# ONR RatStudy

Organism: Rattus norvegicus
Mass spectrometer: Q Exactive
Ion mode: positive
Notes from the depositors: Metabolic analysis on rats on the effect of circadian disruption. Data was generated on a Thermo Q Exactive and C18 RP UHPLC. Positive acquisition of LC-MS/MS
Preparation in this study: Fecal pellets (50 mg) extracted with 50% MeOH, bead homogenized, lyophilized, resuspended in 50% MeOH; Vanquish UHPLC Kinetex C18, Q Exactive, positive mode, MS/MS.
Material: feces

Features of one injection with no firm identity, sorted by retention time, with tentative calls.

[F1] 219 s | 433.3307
67.0547:319 C5H7+
69.0703:310 C5H9+
71.0860:331 C5H11+
81.0700:811 C6H9+
83.0858:291 C6H11+
85.0650:413 C5H9O+
93.0699:619 C7H9+
95.0855:885 C7H11+
99.0805:493 C6H11O+
105.0702:403 C8H9+
107.0857:716 C8H11+
109.1013:999 C8H13+
119.0856:539 C9H11+
121.1012:793 C9H13+
123.1168:304 C9H15+
125.0964:270 C8H13O+
131.0856:359 C10H11+
133.1015:462 C10H13+
135.1169:512 C10H15+
145.1015:464 C11H13+
146.0271:466
147.1171:439 C11H15+
149.0966:291 C10H13O+
149.1326:279 C11H17+
157.1013:437 C12H13+
159.1169:536 C12H15+
171.1166:346 C13H15+
173.1325:304 C13H17+
185.1325:326 C14H17+
253.1948:274
271.2050:266 C19H27O+
379.3024:472
396.2980:282
397.3163:395
414.3055:601
415.3172:366
-> [M+H]+ of C27H44O4; a weak lead is Calcitetrol, C=C1C(=CC=C2CCCC3(C)C2CCC3C(C)CCC(O)C(C)(C)O)CC(O)CC1O or something close to it. Confidence 0.51.
Possible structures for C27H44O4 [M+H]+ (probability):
- Calcitetrol, C=C1C(=CC=C2CCCC3(C)C2CCC3C(C)CCC(O)C(C)(C)O)CC(O)CC1O: 0.41
- C=C1CCC(O)CC1=CC=C1CCCC2(C)C1CCC2C(C)(O)CC(O)CC(C)CO: 0.09
- C=C1C(=CC=C2CCCC3(C)C2CCC3C(C)(O)CCCC(C)CO)CC(O)CC1O: 0.07
- 1-alpha-25,26-dihydroxy-vitamin D3, C=C1C(=CC=C2CCCC3(C)C2CCC3C(C)CCCC(C)(O)CO)CC(O)CC1O: 0.06
- C=C1CCC(O)CC1=CC=C1CCCC2(C)C1CCC2C(C)CCC(O)C(C)(O)CO: 0.05
- not listed: 0.32

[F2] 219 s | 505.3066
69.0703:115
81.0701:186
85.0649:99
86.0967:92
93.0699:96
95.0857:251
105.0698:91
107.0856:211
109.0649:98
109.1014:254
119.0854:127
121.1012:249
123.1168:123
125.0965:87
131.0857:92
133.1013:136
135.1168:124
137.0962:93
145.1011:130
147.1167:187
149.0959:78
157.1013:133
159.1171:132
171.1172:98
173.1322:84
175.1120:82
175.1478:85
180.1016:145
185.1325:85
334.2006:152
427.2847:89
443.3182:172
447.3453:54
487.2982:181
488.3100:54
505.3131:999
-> Neutral losses: H2O to 487.2982. Formula candidates: C31H41N2O4+ 0.67; C28H45N2O4S+ 0.08. Top candidate: [M+H]+ of C31H40N2O4. Assuming C31H41N2O4+: fragments: 487.2982 C31H39N2O3+, 427.2847 C27H39O4+, 334.2006 C19H28NO4+, 185.1325 C14H17+, 180.1016 C10H14NO2+, 175.1478 C13H19+, 175.1120 C12H15O+, 173.1322 C13H17+, 171.1172 C13H15+, 159.1171 C12H15+, 157.1013 C12H13+, 149.0959 C10H13O+, 147.1167 C11H15+, 145.1011 C11H13+, 137.0962 C9H13O+, 135.1168 C10H15+, 133.1013 C10H13+, 131.0857 C10H11+, 125.0965 C8H13O+, 123.1168 C9H15+, 121.1012 C9H13+, 119.0854 C9H11+, 109.1014 C8H13+, 109.0649 C7H9O+, 107.0856 C8H11+, 105.0698 C8H9+, 95.0857 C7H11+, 93.0699 C7H9+, 86.0967 C5H12N+, 85.0649 C5H9O+, 81.0701 C6H9+, 69.0703 C5H9+. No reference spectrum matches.

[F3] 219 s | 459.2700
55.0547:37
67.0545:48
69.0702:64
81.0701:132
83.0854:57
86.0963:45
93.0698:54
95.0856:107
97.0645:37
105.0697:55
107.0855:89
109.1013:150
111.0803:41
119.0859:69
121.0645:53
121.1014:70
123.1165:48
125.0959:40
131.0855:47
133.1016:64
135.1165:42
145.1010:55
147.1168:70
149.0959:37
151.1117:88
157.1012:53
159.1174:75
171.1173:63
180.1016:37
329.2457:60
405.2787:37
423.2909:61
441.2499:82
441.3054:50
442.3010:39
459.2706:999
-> Low-mass fragments fit 171.1173 C13H15+, 159.1174 C12H15+, 157.1012 C12H13+, 147.1168 C11H15+, 145.1010 C11H13+, 135.1165 C10H15+, 133.1016 C10H13+, 131.0855 C10H11+, 123.1165 C9H15+, 121.1014 C9H13+, 119.0859 C9H11+, 109.1013 C8H13+, 107.0855 C8H11+, 105.0697 C8H9+, 95.0856 C7H11+, 93.0698 C7H9+, 86.0963 C5H12N+, 83.0854 C6H11+, 81.0701 C6H9+, 69.0702 C5H9+, 67.0545 C5H7+, 55.0547 C4H7+. Formula candidates: C22H39N2O8+ 0.19. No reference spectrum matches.

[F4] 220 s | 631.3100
55.0548:20
70.0655:21
81.0701:19
83.0858:20
84.0808:19
86.0968:47 C5H12N+
107.0487:13
126.0913:23
129.1022:21
132.0422:109 C6H7NNaO+
140.0686:20
145.1021:13
146.0578:22
180.1019:265 C10H14NO2+
181.1051:18
191.0552:19
202.0838:355 C10H13NNaO2+
203.0868:23
204.0632:200 C9H11NNaO3+
205.0707:89
206.0788:50 C9H13NNaO3+
221.1557:14
302.1386:47 C17H20NO4+
308.1134:20
320.1492:81 C17H22NO5+
325.1519:186
326.1547:20
329.1470:999
330.1499:134
344.1468:100
427.2226:27
469.2347:26
485.0248:15
487.2516:22
501.3380:15
631.3164:54 C33H44N4NaO7+ precursor
-> Tentative composition C33H44N4NaO7+. Confidence 0.51.
Possible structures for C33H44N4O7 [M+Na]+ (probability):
- CCC1=C(C)C(Cc2[nH]c(Cc3[nH]c(CC4NC(=O)C(C)=C4CCO)c(C)c3CCC(=O)O)c(CCC(=O)O)c2C)NC1=O: 0.25
- not listed: 0.75

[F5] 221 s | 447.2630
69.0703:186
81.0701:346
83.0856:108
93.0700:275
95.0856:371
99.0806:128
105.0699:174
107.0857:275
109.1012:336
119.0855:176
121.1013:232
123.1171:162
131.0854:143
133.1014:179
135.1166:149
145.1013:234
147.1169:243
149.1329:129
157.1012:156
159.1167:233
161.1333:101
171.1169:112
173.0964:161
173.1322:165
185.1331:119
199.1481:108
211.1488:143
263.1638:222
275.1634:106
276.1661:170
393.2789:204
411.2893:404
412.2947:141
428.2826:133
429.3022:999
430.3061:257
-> Low-mass fragments fit 173.1322 C13H17+, 171.1169 C13H15+, 161.1333 C12H17+, 159.1167 C12H15+, 157.1012 C12H13+, 149.1329 C11H17+, 147.1169 C11H15+, 145.1013 C11H13+, 135.1166 C10H15+, 133.1014 C10H13+, 131.0854 C10H11+, 123.1171 C9H15+, 121.1013 C9H13+, 119.0855 C9H11+, 109.1012 C8H13+, 107.0857 C8H11+, 105.0699 C8H9+, 95.0856 C7H11+, 93.0700 C7H9+, 83.0856 C6H11+, 81.0701 C6H9+, 69.0703 C5H9+. No formula scored well. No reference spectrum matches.

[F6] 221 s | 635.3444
86.0965:28
148.0734:171 C7H11NNaO+
180.1020:42 C10H14NO2+
202.0839:414 C10H13NNaO2+
203.0879:54
204.0631:124 C9H11NNaO3+
206.0789:157 C9H13NNaO3+
315.1674:11
327.1681:168
328.1713:28
331.1627:999
332.1658:163
357.1323:19
635.3383:40 C33H48N4NaO7+ precursor
-> Tentative composition C33H48N4NaO7+. Another ion of the same compound would help confirm this. Confidence 0.64.

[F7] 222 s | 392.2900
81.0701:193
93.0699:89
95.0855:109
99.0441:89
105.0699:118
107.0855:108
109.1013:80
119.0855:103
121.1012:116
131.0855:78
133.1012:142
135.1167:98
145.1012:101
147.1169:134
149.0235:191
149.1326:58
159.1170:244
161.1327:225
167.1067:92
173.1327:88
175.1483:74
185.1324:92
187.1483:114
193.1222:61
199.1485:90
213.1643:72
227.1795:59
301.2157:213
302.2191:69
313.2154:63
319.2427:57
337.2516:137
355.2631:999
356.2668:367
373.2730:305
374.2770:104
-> Low-mass fragments fit 173.1327 C13H17+, 161.1327 C12H17+, 159.1170 C12H15+, 149.1326 C11H17+, 147.1169 C11H15+, 145.1012 C11H13+, 135.1167 C10H15+, 133.1012 C10H13+, 131.0855 C10H11+, 121.1012 C9H13+, 119.0855 C9H11+, 109.1013 C8H13+, 107.0855 C8H11+, 105.0699 C8H9+, 95.0855 C7H11+, 93.0699 C7H9+, 81.0701 C6H9+. No formula scored well. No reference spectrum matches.

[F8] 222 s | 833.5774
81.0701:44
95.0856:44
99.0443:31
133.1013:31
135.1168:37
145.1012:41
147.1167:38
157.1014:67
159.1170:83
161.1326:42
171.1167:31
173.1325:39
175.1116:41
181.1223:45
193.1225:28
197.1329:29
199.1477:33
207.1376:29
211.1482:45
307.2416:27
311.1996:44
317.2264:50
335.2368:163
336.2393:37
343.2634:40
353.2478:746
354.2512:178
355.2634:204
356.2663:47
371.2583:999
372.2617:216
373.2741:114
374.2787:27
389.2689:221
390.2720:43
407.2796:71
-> Low-mass fragments fit 159.1170 C12H15+, 157.1014 C12H13+. No formula scored well. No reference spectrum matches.

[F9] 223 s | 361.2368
60.0449:103
81.0701:75 C6H9+
93.0701:58 C7H9+
95.0857:96 C7H11+
105.0699:66 C8H9+
107.0856:103 C8H11+
109.1014:63 C8H13+
119.0857:62 C9H11+
121.1013:149 C9H13+
131.0856:51 C10H11+
133.1013:110 C10H13+
135.1170:76 C10H15+
145.1013:86 C11H13+
147.1171:124 C11H15+
157.1014:84 C12H13+
159.1171:98 C12H15+
161.1327:62 C12H17+
171.1169:56 C13H15+
173.1326:61 C13H17+
175.1120:101 C12H15O+
189.1274:58 C13H17O+
211.1483:54 C16H19+
241.1955:58 C18H25+
251.1795:95 C19H23+
269.1900:379 C19H25O+ (loss of C3H8O3)
270.1936:91
279.2099:64 C21H27+ (loss of CH6O4)
297.2209:277 C21H29O+ (loss of CH2O2 + H2O)
298.2239:85
307.2045:59 C22H27O+ (loss of 3 H2O)
315.2320:104 C21H31O2+ (loss of CH2O2)
325.2162:211 C22H29O2+ (loss of 2 H2O)
326.2194:62
343.2275:318 C22H31O3+ (loss of H2O)
344.2298:81
361.2378:999 C22H33O4+ precursor
-> Likely formula C22H32O4 ([M+H]+, ion C22H33O4+). Class: Steroids and steroid derivatives. Confidence 0.84.
Possible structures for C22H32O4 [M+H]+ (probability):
- CC(C(=O)O)C1CCC2C3CCC4CC5CCC4(C)C3(O5)C(=O)CC12C: 0.09
- CC(C(=O)O)C1CCC2C3CCC4CC(=O)CCC4(C)C3C(=O)CC12C: 0.04
- CC(C(=O)O)C1CCC2C3CC(=O)C4CC(=O)CCC4(C)C3CCC12C (in silico): 0.03
- not listed: 0.84

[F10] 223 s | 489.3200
67.0547:45 C5H7+
69.0704:68 C5H9+
81.0701:124 C6H9+
85.0651:55 C5H9O+
93.0699:91 C7H9+
95.0859:136 C7H11+
105.0701:64 C8H9+
107.0856:126 C8H11+
109.0651:50 C7H9O+
109.1014:240 C8H13+
119.0856:77 C9H11+
121.1011:142 C9H13+
123.0806:70 C8H11O+
123.1169:100 C9H15+
125.0962:111 C8H13O+
127.1117:43 C8H15O+
133.1017:94 C10H13+
135.1171:74 C10H15+
145.1017:88 C11H13+
147.1172:62 C11H15+
149.0963:46 C10H13O+
157.1017:53 C12H13+
159.1172:83 C12H15+
161.1327:66 C12H17+
171.1172:61 C13H15+
173.1325:90 C13H17+
180.1023:117
185.1327:43 C14H17+
187.1488:60 C14H19+
199.1483:57 C15H19+
447.2736:160 C24H40NaO6+ (loss of C3H6)
448.2768:67
453.3006:63
471.3161:60
472.3116:55
489.3201:999 C27H46NaO6+ precursor
-> Likely formula C27H46O6 ([M+Na]+, ion C27H46NaO6+). Confidence 0.77.

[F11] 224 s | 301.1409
69.0702:26 C5H9+
81.0702:37 C6H9+
93.0701:37 C7H9+
95.0857:53 C7H11+
105.0702:30 C8H9+
107.0856:33 C8H11+
109.1014:89 C8H13+
117.0705:26 C9H9+
119.0858:28 C9H11+
121.1015:43 C9H13+
123.1170:37 C9H15+
131.0857:53 C10H11+
133.1014:96 C10H13+
143.0860:35 C11H11+
145.1011:34 C11H13+
147.1168:70 C11H15+
155.0866:26 C12H11+
157.1011:27 C12H13+
159.1173:50 C12H15+
171.1172:43 C13H15+
172.1209:28
173.1330:81 C13H17+
181.1020:26 C14H13+
185.1325:31 C14H17+
197.1329:26 C15H17+
199.1485:32 C15H19+
211.1482:30
237.1642:75
254.1987:29
255.1747:116
255.2107:103
256.1777:35
283.1312:37 C16H20NaO3+ (loss of H2O)
283.1692:158
284.1728:39
301.1409:999 C16H22NaO4+ precursor
-> Tentative composition C16H22NaO4+. Confidence 0.55.

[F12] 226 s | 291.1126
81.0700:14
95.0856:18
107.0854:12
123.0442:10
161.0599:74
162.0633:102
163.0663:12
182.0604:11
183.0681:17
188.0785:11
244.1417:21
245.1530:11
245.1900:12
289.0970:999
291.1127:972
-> Formula candidates: C18H15N2O2+ 0.84. Top candidate: [M+H]+ of C18H14N2O2. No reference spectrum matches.

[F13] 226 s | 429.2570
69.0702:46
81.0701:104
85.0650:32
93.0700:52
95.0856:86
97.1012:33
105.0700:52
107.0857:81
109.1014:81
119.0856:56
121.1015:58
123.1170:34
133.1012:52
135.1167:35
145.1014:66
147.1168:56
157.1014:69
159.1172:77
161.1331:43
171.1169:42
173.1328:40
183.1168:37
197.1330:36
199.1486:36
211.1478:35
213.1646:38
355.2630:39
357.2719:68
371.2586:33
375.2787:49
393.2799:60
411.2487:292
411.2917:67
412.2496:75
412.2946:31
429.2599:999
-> Neutral losses: HCl to 393.2799. Low-mass fragments fit 173.1328 C13H17+, 171.1169 C13H15+, 161.1331 C12H17+, 159.1172 C12H15+, 157.1014 C12H13+, 147.1168 C11H15+, 145.1014 C11H13+, 135.1167 C10H15+, 133.1012 C10H13+, 123.1170 C9H15+, 121.1015 C9H13+, 119.0856 C9H11+, 109.1014 C8H13+, 107.0857 C8H11+, 105.0700 C8H9+, 97.1012 C7H13+, 95.0856 C7H11+, 93.0700 C7H9+, 81.0701 C6H9+, 69.0702 C5H9+. Formula candidates: C25H37N2O2S+ 0.35; C21H37N2O7+ 0.19. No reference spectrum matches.

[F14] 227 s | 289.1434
56.9654:11
69.0702:16
81.0701:21
83.0857:11
93.0701:12
95.0856:15
105.0700:17
107.0857:24
109.1011:27
121.0287:15
121.1013:13
133.1014:15
135.1168:15
145.1011:15
147.0442:13
147.0802:17
147.1171:21
159.1168:11
161.0599:999 C10H9O2+
161.1328:16
162.0633:118
173.0600:131 C11H9O2+
174.0630:16
187.0755:103 C12H11O2+
188.0788:16
201.1277:12
225.1271:18
243.1379:117 C16H19O2+ (loss of CH2O2)
243.2100:15
244.1414:24
271.2051:16
289.1433:391 C17H21O4+ precursor
-> [M+H]+ of C17H20O4; best candidate, uncertain: CC1(C(=O)O)CCCC2(C)c3ccc(O)cc3C(=O)CC12. Class: Prenol lipids. Confidence 0.65.
Possible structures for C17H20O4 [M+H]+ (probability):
- CC1(C(=O)O)CCCC2(C)c3ccc(O)cc3C(=O)CC12: 0.65
- CC1(C(=O)O)CCCC2(C)c3cc(O)ccc3C(=O)CC12 (in silico): 0.03
- not listed: 0.32

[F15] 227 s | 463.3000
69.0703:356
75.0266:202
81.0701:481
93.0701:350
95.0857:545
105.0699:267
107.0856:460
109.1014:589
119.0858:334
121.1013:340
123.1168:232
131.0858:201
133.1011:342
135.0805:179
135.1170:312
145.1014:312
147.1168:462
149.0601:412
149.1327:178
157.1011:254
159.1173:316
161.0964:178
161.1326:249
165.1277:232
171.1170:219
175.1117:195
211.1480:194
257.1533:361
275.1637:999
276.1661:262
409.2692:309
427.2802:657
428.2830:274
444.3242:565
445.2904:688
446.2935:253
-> Neutral losses: H2O to 445.2904, 2 H2O to 427.2802, 3 H2O to 409.2692. Low-mass fragments fit 171.1170 C13H15+, 165.1277 C11H17O+, 161.1326 C12H17+, 159.1173 C12H15+, 157.1011 C12H13+, 149.1327 C11H17+, 147.1168 C11H15+, 145.1014 C11H13+, 135.1170 C10H15+, 133.1011 C10H13+, 131.0858 C10H11+, 123.1168 C9H15+, 121.1013 C9H13+, 119.0858 C9H11+, 109.1014 C8H13+, 107.0856 C8H11+, 105.0699 C8H9+, 95.0857 C7H11+, 93.0701 C7H9+, 81.0701 C6H9+, 69.0703 C5H9+. Formula candidates: C26H43N2O3S+ 0.28. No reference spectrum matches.
